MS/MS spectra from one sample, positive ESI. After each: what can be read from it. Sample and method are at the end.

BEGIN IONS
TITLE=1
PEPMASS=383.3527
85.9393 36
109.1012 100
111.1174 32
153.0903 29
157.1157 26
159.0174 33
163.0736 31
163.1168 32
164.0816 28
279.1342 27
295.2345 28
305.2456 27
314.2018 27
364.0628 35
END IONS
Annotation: Ion formula probably C24H47O3+. A better scan would help confirm this. Much of the strong signal is not assigned to this ion. RT 8.6 min.

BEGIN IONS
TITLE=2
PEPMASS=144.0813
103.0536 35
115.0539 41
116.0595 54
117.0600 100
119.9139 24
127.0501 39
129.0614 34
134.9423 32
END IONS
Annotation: Composition C10H10N+; not identified further. Much of the strong signal is not assigned to this ion. RT 1.7 min.

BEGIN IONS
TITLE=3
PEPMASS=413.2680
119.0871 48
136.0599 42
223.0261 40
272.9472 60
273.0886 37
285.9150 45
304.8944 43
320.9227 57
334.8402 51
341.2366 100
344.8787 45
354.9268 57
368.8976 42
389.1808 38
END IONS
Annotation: Ion formula probably C24H38NaO4+. Another ion of the same compound would help confirm this. Much of the strong signal is not assigned to this ion. RT 3.3 min.

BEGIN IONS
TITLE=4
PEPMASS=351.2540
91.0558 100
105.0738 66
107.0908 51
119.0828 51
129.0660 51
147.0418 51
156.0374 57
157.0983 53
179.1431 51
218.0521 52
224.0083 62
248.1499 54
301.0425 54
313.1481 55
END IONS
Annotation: Ion formula probably C21H35O4+. Much of the strong signal is not assigned to this ion. RT 5.7 min.

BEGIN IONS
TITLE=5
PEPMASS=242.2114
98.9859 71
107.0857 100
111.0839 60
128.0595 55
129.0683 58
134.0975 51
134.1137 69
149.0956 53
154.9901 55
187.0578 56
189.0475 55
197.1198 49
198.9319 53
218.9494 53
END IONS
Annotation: Ion formula probably C14H28NO2+. Much of the strong signal is not assigned to this ion. RT 5.4 min.

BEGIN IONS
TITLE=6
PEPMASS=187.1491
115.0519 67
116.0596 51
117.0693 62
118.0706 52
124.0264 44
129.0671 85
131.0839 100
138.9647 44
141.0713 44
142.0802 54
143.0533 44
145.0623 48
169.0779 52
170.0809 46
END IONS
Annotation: Ion formula probably C14H19+. Possibly formed in the source. Much of the strong signal is not assigned to this ion. RT 6.3 min.

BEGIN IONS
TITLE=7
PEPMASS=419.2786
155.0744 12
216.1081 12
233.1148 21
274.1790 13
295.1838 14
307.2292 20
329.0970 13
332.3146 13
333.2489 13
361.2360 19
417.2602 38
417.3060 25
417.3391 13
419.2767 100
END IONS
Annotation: Ion formula probably C25H39O5+. RT 12.2 min.

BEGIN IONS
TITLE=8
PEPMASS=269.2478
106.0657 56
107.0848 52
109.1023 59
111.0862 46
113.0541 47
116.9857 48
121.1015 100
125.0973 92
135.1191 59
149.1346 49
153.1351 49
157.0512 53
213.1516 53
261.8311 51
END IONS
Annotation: Ion formula probably C17H33O2+. Much of the strong signal is not assigned to this ion. RT 8.9 min.

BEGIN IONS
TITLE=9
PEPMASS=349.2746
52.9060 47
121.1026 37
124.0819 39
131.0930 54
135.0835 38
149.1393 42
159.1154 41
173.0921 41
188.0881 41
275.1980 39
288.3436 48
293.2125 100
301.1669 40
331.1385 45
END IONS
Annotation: Ion formula probably C22H37O3+. A better scan would help confirm this. Much of the strong signal is not assigned to this ion. RT 8.2 min.

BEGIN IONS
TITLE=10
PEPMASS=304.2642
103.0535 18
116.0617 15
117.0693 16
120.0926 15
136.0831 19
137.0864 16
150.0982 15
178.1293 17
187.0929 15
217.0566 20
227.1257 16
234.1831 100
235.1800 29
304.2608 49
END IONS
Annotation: Ion formula probably C20H34NO+. Much of the strong signal is not assigned to this ion. RT 6.0 min.

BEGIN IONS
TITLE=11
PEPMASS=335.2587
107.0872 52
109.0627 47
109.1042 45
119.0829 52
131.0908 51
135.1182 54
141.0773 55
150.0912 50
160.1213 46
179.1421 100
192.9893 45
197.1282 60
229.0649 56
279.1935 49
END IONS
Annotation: Ion formula probably C21H35O3+. Much of the strong signal is not assigned to this ion. RT 7.7 min.

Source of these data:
The study covers: Acropora, Porites
Mass spectrometer: maXis
Preparation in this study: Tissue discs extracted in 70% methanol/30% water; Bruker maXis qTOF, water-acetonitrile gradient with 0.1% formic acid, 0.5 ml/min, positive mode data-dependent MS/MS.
Extract: 70% methanol
Method: maXis qTOF positive mode
Material: coral or algae tissue disc
Setting: Malden island
Transect sample: A
Title: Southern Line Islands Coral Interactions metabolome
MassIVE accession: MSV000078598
